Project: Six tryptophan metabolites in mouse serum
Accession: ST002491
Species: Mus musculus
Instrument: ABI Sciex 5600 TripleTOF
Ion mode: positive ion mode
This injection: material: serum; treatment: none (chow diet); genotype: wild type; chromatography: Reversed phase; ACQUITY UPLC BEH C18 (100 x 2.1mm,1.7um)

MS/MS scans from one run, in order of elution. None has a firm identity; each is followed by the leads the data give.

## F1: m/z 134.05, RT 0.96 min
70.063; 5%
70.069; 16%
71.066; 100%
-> Reads as inorganic or metal-containing ion. A better scan would help confirm this.

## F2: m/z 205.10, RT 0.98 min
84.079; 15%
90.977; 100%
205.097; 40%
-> Reads as inorganic or metal-containing ion. A better scan would help confirm this.

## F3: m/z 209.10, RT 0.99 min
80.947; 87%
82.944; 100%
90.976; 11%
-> Reads as inorganic or metal-containing ion.

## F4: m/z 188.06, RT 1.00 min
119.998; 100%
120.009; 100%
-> Reads as inorganic or metal-containing ion. A better scan would help confirm this.

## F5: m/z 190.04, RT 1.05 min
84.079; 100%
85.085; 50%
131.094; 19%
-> Reads as inorganic or metal-containing ion. A better scan would help confirm this.

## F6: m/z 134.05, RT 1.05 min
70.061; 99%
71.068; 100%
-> Reads as inorganic or metal-containing ion. A better scan would help confirm this.

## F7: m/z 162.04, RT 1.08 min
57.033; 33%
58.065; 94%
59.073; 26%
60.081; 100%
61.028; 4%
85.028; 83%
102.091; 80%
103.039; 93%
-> Low-mass fragments fit 103.039 C4H7O3+, 85.028 C4H5O2+, 58.065 C3H8N+, 57.033 C3H5O+. Possible markers: 85.028 (the acylcarnitine marker). Formula: undetermined. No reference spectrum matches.

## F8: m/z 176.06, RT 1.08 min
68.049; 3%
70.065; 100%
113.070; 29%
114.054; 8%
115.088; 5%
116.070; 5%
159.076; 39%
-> Reads as inorganic or metal-containing ion. A better scan would help confirm this.

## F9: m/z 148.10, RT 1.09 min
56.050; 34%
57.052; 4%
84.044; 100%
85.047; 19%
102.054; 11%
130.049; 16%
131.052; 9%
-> Reads as inorganic or metal-containing ion. A better scan would help confirm this.

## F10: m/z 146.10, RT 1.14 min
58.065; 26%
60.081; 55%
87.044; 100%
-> Reads as inorganic or metal-containing ion. A better scan would help confirm this.

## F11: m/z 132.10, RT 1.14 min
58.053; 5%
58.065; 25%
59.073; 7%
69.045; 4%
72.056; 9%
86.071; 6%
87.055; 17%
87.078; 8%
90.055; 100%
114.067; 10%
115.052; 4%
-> Low-mass fragments fit 90.055 C3H8NO2+, 86.071 C3H8N3+, 72.056 C2H6N3+, 58.065 C3H8N+. Formula: undetermined. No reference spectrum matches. The spectrum may be mixed.

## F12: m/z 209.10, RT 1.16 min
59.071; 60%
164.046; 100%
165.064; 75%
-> Reads as inorganic or metal-containing ion. A better scan would help confirm this.

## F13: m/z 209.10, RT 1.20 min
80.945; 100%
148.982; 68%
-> Reads as inorganic or metal-containing ion. A better scan would help confirm this.

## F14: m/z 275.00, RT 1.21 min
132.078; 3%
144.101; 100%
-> Reads as inorganic or metal-containing ion. A better scan would help confirm this.

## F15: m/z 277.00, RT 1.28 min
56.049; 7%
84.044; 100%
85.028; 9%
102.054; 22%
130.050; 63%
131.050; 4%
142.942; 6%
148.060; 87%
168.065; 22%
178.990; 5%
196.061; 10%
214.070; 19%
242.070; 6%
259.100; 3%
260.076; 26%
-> Reads as inorganic or metal-containing ion. A better scan would help confirm this.

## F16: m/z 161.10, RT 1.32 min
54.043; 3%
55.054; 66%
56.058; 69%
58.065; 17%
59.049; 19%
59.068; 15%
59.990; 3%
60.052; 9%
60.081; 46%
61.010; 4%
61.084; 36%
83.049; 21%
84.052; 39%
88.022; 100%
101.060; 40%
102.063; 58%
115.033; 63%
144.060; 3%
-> Reads as inorganic or metal-containing ion. A better scan would help confirm this.

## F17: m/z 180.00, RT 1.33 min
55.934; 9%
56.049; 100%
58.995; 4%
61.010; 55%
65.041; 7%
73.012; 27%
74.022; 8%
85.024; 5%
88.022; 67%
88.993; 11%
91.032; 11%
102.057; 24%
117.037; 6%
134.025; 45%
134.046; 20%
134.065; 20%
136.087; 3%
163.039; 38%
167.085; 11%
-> Reads as inorganic or metal-containing ion. A better scan would help confirm this.

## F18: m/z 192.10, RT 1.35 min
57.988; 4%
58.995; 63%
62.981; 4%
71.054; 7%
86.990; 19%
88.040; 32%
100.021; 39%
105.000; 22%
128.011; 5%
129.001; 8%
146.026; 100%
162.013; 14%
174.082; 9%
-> Reads as inorganic or metal-containing ion. A better scan would help confirm this.

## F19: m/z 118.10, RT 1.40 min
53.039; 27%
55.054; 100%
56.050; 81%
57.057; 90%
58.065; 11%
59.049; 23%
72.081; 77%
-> Low-mass fragments fit 59.049 C3H7O+. Formula: undetermined. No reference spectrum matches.

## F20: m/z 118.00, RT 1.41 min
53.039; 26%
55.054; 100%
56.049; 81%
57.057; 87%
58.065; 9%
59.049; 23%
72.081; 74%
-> Reads as inorganic or metal-containing ion. A better scan would help confirm this.

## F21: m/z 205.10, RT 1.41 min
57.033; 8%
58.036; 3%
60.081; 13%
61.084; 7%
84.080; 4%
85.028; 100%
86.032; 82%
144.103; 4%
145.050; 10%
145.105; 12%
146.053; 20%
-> Reads as inorganic or metal-containing ion. A better scan would help confirm this.

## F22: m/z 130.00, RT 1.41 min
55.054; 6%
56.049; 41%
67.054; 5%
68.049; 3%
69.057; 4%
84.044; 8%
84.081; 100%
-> Reads as inorganic or metal-containing ion. A better scan would help confirm this.
